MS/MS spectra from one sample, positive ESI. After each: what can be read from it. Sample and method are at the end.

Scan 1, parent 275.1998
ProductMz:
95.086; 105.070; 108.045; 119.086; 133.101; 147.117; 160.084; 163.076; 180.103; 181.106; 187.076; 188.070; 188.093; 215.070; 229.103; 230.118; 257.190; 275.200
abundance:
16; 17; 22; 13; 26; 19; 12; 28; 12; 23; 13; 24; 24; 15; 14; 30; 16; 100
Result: Losses from the precursor: H2O to 257.190. Ion formula probably C18H27O2+. This scan alone may not settle the call. Eluted at 10.7 min.

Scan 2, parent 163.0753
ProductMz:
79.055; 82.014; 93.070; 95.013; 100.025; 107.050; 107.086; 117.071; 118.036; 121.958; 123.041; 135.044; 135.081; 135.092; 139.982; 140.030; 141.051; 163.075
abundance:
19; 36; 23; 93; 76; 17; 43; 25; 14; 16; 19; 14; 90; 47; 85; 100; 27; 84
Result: Losses from the precursor: CO to 135.081, C2H4 to 135.044, CH2O2 to 117.071, C5H8 to 95.013. Peaks explained: 135.081 C9H11O+, 117.071 C9H9+, 107.086 C8H11+, 95.013 C5H3O2+, 93.070 C7H9+, 79.055 C6H7+. Ion formula C10H11O2+; adduct and structure open. Eluted at 10.7 min.

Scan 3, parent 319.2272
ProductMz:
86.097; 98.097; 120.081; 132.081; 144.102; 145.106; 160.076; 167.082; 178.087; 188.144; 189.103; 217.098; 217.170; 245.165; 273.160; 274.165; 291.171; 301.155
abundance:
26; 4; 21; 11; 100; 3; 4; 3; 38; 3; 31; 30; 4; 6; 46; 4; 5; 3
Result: Fragments with one fitting formula: 86.097 C5H12N+. Often a marker: 86.097 (leucine or isoleucine immonium); isomers are possible. No confident formula. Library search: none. Eluted at 10.7 min.

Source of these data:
Source given for the study: cereal vinegar sediment (food)
Acquired on: Q Exactive HF-X
Method: positive mode, HSS T3, Q Exactive HF-X
Material: cereal vinegar sediment
Extract: 80% methanol
Study: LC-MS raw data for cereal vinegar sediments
